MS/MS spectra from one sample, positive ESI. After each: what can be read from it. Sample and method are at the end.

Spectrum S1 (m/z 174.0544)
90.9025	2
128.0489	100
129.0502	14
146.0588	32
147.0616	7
Tentatively 2-quinolinecarboxylic acid, O=C(O)c1ccc2ccccc2n1 (C10H7NO2, [M+H]+). Eluted at 81 s.
Ranked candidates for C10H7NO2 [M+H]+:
2-quinolinecarboxylic acid, O=C(O)c1ccc2ccccc2n1: 0.64
something else: 0.36
Peaks:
146.0588 C9H8NO+ (loss of CO)
128.0489 C9H6N+ (loss of CH2O2)

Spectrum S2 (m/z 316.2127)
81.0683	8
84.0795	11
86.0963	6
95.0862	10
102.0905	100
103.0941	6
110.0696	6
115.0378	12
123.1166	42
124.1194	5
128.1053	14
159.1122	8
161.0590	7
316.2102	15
Ion C16H30NO5+, likely [M+H]+ of C16H29NO5; structure open. Likely class: Fatty Acyls. Eluted at 152 s.
Ranked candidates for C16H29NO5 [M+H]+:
COC(=O)CCC(=O)OCCN1C(C)(C)CC(O)CC1(C)C: 0.11
CC1(C)CC(OC(=O)CCCC(=O)O)CC(C)(C)N1CCO (in silico): 0.03
COC(=O)CCC(=O)OC1CC(C)(C)N(CCO)C(C)(C)C1 (in silico): 0.03
something else: 0.83
Peaks:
316.2102 C16H30NO5+ (precursor)
161.0590 C10H9O2+ (loss of C6H21NO3)
128.1053 C7H14NO+ (loss of C9H16O4)
123.1166 C9H15+ (loss of C7H15NO5)
115.0378 C5H7O3+
102.0905 C5H12NO+
95.0862 C7H11+
86.0963 C5H12N+
84.0795 C5H10N+
81.0683 C6H9+

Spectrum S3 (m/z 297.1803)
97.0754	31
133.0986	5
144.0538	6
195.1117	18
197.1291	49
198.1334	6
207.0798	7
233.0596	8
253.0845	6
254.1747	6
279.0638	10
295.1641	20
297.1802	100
The ion is C15H25N2O4+. A better scan would help confirm this. Eluted at 154 s.

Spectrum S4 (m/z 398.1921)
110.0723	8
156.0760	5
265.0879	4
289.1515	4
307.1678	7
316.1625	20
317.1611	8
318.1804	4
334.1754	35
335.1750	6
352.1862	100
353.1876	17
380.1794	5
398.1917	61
Precursor loses CH2O2 to 352.1862, CH2O2 + H2O to 334.1754. Formula candidates: C19H32N3O2S2+ 0.14. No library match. Eluted at 159 s.

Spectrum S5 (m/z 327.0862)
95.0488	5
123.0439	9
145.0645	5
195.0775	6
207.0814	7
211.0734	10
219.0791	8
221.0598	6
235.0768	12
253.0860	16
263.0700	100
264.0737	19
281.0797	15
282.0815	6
Ion C18H15O6+, likely [M+H]+ of C18H14O6; structure open. Eluted at 178 s.
Peaks:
281.0797 C17H13O4+ (loss of CH2O2)
263.0700 C17H11O3+ (loss of CH2O2 + H2O)
253.0860 C16H13O3+ (loss of C2H2O3)
221.0598 C15H9O2+ (loss of C3H6O4)
219.0791 C16H11O+ (loss of C2H4O5)
211.0734 C14H11O2+ (loss of C4H4O4)
145.0645 C10H9O+ (loss of C8H6O5)
123.0439 C7H7O2+
95.0488 C6H7O+

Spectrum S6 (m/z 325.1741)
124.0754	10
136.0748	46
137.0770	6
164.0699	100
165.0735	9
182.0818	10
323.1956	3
Tentative composition C16H25N2O5+. A better scan would help confirm this. Eluted at 194 s.
Peaks:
164.0699 C9H10NO2+ (loss of C7H15NO3)
136.0748 C8H10NO+ (loss of C8H15NO4)
124.0754 C7H10NO+

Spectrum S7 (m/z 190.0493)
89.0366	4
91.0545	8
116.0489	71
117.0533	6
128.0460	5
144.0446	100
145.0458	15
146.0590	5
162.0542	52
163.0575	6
[M+H]+ of C10H7NO3; a weak lead is Kynurenic acid, O=C(O)c1cc(=O)c2ccccc2[nH]1 or something close to it. Likely class: Quinolines and derivatives. Eluted at 204 s.
Ranked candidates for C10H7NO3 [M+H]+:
Kynurenic acid, O=C(O)c1cc(=O)c2ccccc2[nH]1: 0.48
8-hydroxy-2-quinolinecarboxylic acid, O=C(O)c1ccc2cccc(O)c2n1: 0.05
something else: 0.47
Peaks:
162.0542 C9H8NO2+ (loss of CO)
146.0590 C9H8NO+ (loss of CO2)
144.0446 C9H6NO+ (loss of CH2O2)
116.0489 C8H6N+ (loss of C2H2O3)
91.0545 C7H7+ (loss of C3HNO3)

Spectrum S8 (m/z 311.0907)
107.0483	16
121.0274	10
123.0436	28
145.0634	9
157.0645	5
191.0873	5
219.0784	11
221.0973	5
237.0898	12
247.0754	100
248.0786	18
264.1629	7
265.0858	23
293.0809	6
Ion C18H15O5+, likely [M+H]+ of C18H14O5; structure open. Eluted at 206 s.
Peaks:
293.0809 C18H13O4+ (loss of H2O)
265.0858 C17H13O3+ (loss of CH2O2)
247.0754 C17H11O2+ (loss of CH2O2 + H2O)
237.0898 C16H13O2+ (loss of C2H2O3)
219.0784 C16H11O+ (loss of C2H4O4)
157.0645 C11H9O+ (loss of C7H6O4)
145.0634 C10H9O+ (loss of C8H6O4)
123.0436 C7H7O2+ (loss of C11H8O3)
121.0274 C7H5O2+ (loss of C11H10O3)
107.0483 C7H7O+

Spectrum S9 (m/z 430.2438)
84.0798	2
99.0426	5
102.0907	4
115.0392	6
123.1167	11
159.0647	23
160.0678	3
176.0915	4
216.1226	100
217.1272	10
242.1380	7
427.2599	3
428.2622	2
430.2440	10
[M+H]+ of C21H35NO8, probably COC(=O)CCC(=O)OCCN1C(C)(C)CC(OC(=O)CCC(=O)OC)CC1(C)C. Likely class: Carboxylic acids and derivatives. Eluted at 208 s.
Ranked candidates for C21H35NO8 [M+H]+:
COC(=O)CCC(=O)OCCN1C(C)(C)CC(OC(=O)CCC(=O)OC)CC1(C)C: 0.78
something else: 0.22
Peaks:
430.2440 C21H36NO8+ (precursor)
242.1380 C12H20NO4+ (loss of C9H16O4)
216.1226 C10H18NO4+
176.0915 C7H14NO4+
159.0647 C7H11O4+ from *CCOC(=O)CCC(=O)OC
123.1167 C9H15+
115.0392 C5H7O3+ from *C(=O)CCC(=O)OC
102.0907 C5H12NO+
99.0426 C5H7O2+

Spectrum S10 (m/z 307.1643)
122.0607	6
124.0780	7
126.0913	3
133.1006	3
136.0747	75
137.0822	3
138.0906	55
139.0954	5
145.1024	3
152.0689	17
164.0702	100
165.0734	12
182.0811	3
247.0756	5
Tentative composition C16H23N2O4+. A better scan would help confirm this. Eluted at 208 s.
Peaks:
164.0702 C9H10NO2+ (loss of C7H13NO2)
152.0689 C8H10NO2+ (loss of C8H13NO2)
138.0906 C8H12NO+ (loss of C8H11NO3)
136.0747 C8H10NO+ (loss of C8H13NO3)
122.0607 C7H8NO+ (loss of C9H15NO3)

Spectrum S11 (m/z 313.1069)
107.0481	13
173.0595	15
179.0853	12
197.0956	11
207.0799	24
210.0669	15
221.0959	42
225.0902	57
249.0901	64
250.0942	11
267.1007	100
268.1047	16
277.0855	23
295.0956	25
Ion C18H17O5+, likely [M+H]+ of C18H16O5; structure open. Eluted at 224 s.
Peaks:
295.0956 C18H15O4+ (loss of H2O)
277.0855 C18H13O3+ (loss of 2 H2O)
267.1007 C17H15O3+ (loss of CH2O2)
249.0901 C17H13O2+ (loss of CH2O2 + H2O)
225.0902 C15H13O2+ (loss of C3H4O3)
221.0959 C16H13O+ (loss of C2H4O4)
207.0799 C15H11O+ (loss of C3H6O4)
197.0956 C14H13O+ (loss of C4H4O4)
179.0853 C14H11+ (loss of C4H6O5)
173.0595 C11H9O2+ (loss of C7H8O3)
107.0481 C7H7O+

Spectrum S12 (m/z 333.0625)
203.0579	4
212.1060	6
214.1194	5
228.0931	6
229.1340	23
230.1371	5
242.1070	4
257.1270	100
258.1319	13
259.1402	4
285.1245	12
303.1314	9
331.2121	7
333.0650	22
The ion is C12H14N4NaO4S+. This ion alone may not settle the call. Some main peaks are unassigned, so the spectrum may be mixed. Eluted at 234 s.

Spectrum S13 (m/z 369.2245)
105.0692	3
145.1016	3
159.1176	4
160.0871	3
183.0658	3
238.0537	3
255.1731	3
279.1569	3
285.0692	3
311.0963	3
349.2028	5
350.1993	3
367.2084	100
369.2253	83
Tentative composition C18H34NaO6+. A better scan would help confirm this. Eluted at 236 s.

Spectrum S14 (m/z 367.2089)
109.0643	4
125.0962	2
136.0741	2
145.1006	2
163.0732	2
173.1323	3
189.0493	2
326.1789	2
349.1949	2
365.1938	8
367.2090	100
Tentative composition C18H32NaO6+. A better scan would help confirm this. Eluted at 237 s.
Peaks:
367.2090 C18H32NaO6+ (precursor)
349.1949 C18H30NaO5+ (loss of H2O)
173.1323 C13H17+ (loss of C5H15NaO6)
145.1006 C11H13+
125.0962 C8H13O+
109.0643 C7H9O+

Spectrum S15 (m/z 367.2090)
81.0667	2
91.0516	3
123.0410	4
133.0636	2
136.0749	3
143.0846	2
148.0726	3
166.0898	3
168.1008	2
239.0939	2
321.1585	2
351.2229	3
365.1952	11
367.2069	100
Tentative composition C18H32NaO6+. A better scan would help confirm this. Eluted at 239 s.

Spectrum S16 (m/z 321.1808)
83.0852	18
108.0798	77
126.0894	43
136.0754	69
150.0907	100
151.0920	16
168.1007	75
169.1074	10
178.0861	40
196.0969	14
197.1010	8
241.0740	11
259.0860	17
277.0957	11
Ion C17H25N2O4+, likely [M+H]+ of C17H24N2O4; structure open. Eluted at 240 s.
Peaks:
196.0969 C10H14NO3+ (loss of C7H11NO)
178.0861 C10H12NO2+ (loss of C7H13NO2)
168.1007 C9H14NO2+ (loss of C8H11NO2)
150.0907 C9H12NO+ (loss of C8H13NO3)
136.0754 C8H10NO+ (loss of C9H15NO3)
126.0894 C7H12NO+ (loss of C10H13NO3)
108.0798 C7H10N+
83.0852 C6H11+

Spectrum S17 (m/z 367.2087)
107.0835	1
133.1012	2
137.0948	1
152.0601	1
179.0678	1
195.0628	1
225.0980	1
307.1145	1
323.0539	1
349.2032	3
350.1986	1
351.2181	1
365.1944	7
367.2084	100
Tentative composition C18H32NaO6+. A better scan would help confirm this. Eluted at 243 s.

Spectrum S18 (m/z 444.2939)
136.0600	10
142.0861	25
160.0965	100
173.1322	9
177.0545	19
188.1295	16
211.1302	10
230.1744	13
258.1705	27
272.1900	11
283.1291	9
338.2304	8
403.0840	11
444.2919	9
The ion is C23H42NO7+. A better scan would help confirm this. Eluted at 249 s.
Peaks:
444.2919 C23H42NO7+ (precursor)
338.2304 C19H32NO4+ (loss of C4H10O3)
258.1705 C13H24NO4+ (loss of C10H18O3)
230.1744 C12H24NO3+
211.1302 C12H19O3+
177.0545 C10H9O3+
173.1322 C13H17+
160.0965 C7H14NO3+
142.0861 C7H12NO2+
136.0600 C4H10NO4+

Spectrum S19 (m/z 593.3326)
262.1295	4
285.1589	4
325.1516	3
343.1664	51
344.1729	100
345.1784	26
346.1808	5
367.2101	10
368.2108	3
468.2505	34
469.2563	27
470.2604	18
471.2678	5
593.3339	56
Ion C33H45N4O6+, likely [M+H]+ of C33H44N4O6; structure open. Likely class: Tetrapyrroles and derivatives. Eluted at 250 s.
Ranked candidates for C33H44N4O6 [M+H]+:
CCC1=C(C)C(=O)NC1CC1=NC(=Cc2[nH]c(CC3NC(=O)C(CC)C3C)c(C)c2CCC(=O)O)C(CCC(=O)O)=C1C (in silico): 0.12
CCC=C(C)C(Cc1[nH]c(C=C2N=C(CC3NC(=O)C(C)=C3CC)C(C)=C2CCC(=O)O)c(CCC(=O)O)c1C)NC=O: 0.04
something else: 0.84
Peaks:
593.3339 C33H45N4O6+ (precursor)
471.2678 C28H39O6+ (loss of C5H6N4)
470.2604 C26H36N3O5+ (loss of C7H9NO)
469.2563 C28H37O6+ (loss of C5H8N4)
344.1729 C22H22N3O+
343.1664 C24H23O2+
285.1589 C17H21N2O2+

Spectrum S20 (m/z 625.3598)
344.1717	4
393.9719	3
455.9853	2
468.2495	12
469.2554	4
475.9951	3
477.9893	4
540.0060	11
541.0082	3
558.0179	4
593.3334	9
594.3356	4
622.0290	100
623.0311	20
The ion is C34H49N4O7+. A better scan would help confirm this. Some main peaks are unassigned, so the spectrum may be mixed. Eluted at 252 s.

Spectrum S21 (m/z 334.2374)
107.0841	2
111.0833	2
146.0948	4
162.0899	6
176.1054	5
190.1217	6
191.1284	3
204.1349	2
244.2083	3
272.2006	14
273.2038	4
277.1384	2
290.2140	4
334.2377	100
Ion C20H32NO3+, likely [M+H]+ of C20H31NO3; structure open. Eluted at 258 s.
Peaks:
334.2377 C20H32NO3+ (precursor)
272.2006 C18H26NO+ (loss of C2H6O2)
190.1217 C12H16NO+ (loss of C8H16O2)
176.1054 C11H14NO+ (loss of C9H18O2)
162.0899 C10H12NO+ (loss of C10H20O2)
146.0948 C10H12N+ (loss of C10H20O3)
107.0841 C8H11+

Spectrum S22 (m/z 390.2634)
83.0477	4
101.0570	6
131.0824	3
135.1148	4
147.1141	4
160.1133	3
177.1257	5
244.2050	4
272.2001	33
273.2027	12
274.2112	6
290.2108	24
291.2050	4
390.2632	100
Ion C23H36NO4+, likely [M+H]+ of C23H35NO4; structure open. Eluted at 271 s.
Peaks:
390.2632 C23H36NO4+ (precursor)
290.2108 C18H28NO2+ (loss of C5H8O2)
272.2001 C18H26NO+ (loss of C5H10O3)
244.2050 C17H26N+ (loss of C6H10O4)
177.1257 C12H17O+
135.1148 C10H15+
83.0477 C5H7O+

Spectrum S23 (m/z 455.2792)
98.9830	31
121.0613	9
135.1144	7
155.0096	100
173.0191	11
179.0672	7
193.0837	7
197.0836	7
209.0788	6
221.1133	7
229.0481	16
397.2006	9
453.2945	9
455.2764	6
Ion C21H44O8P+, likely [M+H]+ of C21H43O8P; structure open. Eluted at 391 s.
Peaks:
455.2764 C21H44O8P+ (precursor)
209.0788 C11H13O4+
193.0837 C11H13O3+
173.0191 C3H10O6P+
155.0096 C3H8O5P+
98.9830 H4O4P+

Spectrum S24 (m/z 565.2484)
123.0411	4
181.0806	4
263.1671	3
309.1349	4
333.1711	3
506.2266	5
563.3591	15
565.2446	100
Tentative composition C33H33N4O5+. A better scan would help confirm this. Eluted at 425 s.

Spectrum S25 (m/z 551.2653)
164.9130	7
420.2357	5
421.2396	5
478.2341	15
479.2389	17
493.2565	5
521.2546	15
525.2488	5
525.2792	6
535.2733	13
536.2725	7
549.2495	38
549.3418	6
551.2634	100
Tentative composition C33H35N4O4+. Eluted at 463 s.

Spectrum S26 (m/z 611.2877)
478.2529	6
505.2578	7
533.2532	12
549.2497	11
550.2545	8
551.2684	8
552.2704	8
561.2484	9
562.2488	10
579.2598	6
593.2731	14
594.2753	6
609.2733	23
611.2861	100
Tentative composition C35H39N4O6+. Likely class: Tetrapyrroles and derivatives. Eluted at 473 s.
Ranked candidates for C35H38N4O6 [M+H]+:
CCc1c2[nH]c(c1C)C=C1NC(=C3c4[nH]c(c(C)c4C(=O)C3C(=O)OC)C=c3[nH]c(c(C=O)c3CC)=C2)C(CCC(=O)O)C1C: 0.15
something else: 0.85
Peaks:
611.2861 C35H39N4O6+ (precursor)
593.2731 C35H37N4O5+ (loss of H2O)
579.2598 C34H35N4O5+ (loss of CH4O)
561.2484 C34H33N4O4+ (loss of CH6O2)
549.2497 C33H33N4O4+ (loss of C2H6O2)
533.2532 C33H33N4O3+ (loss of C2H6O3)
478.2529 C29H36NO5+ (loss of C6H3N3O)

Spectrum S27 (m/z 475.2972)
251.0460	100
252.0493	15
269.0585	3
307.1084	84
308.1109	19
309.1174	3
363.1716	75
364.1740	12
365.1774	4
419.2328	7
Ion C28H44O4P+, likely [M+H]+ of C28H43O4P; structure open. Eluted at 479 s.
Ranked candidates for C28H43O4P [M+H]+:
bis(2,4-ditert-butylphenyl) hydrogen phosphate, CC(C)(C)c1ccc(OP(=O)(O)Oc2ccc(C(C)(C)C)cc2C(C)(C)C)c(C(C)(C)C)c1: 0.30
bis(2,6-ditert-butylphenyl) hydrogen phosphate, CC(C)(C)c1cccc(C(C)(C)C)c1OP(=O)(O)Oc1c(C(C)(C)C)cccc1C(C)(C)C: 0.07
CC(C)(C)CC(C)(C)c1ccc(OP(=O)(O)Oc2ccc(C(C)(C)CC(C)(C)C)cc2)cc1: 0.04
bis(3,5-ditert-butylphenyl) hydrogen phosphate, CC(C)(C)c1cc(OP(=O)(O)Oc2cc(C(C)(C)C)cc(C(C)(C)C)c2)cc(C(C)(C)C)c1: 0.03
something else: 0.56
Peaks:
419.2328 C24H36O4P+ (loss of C4H8)
363.1716 C20H28O4P+ (loss of C8H16)
307.1084 C16H20O4P+ (loss of C12H24)

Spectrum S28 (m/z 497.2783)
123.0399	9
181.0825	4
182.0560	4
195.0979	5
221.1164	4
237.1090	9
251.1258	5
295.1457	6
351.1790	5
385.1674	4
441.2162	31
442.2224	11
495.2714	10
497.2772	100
Tentatively Cc1c(C)c(S(=O)(=O)NC(N)=NCCCC(N)C(=O)OC(C)(C)C)c(C)c2c1OC(C)(C)CC2 (C24H40N4O5S, [M+H]+). A better scan would help confirm this. Eluted at 479 s.
Ranked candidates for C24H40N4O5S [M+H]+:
Cc1c(C)c(S(=O)(=O)NC(N)=NCCCC(N)C(=O)OC(C)(C)C)c(C)c2c1OC(C)(C)CC2: 0.53
something else: 0.47
Peaks:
441.2162 C20H33N4O5S+ (loss of C4H8)
295.1457 C15H23N2O2S+
221.1164 C13H17O3+
195.0979 C6H15N2O5+
182.0560 C7H8N3O3+
181.0825 C5H13N2O5+
123.0399 C2H7N2O4+

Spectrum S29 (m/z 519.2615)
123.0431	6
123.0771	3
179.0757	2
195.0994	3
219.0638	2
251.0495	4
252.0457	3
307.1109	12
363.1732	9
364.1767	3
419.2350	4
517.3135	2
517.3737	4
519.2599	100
Tentative composition C24H40N4NaO5S+. This ion alone may not settle the call. Eluted at 480 s.
Peaks:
519.2599 C24H40N4NaO5S+ (precursor)
307.1109 C15H19N2O3S+
179.0757 C4H11N4O4+
123.0431 C7H7O2+

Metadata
Organism: Ceratotherium simum simum
MS platform: maXis
Preparation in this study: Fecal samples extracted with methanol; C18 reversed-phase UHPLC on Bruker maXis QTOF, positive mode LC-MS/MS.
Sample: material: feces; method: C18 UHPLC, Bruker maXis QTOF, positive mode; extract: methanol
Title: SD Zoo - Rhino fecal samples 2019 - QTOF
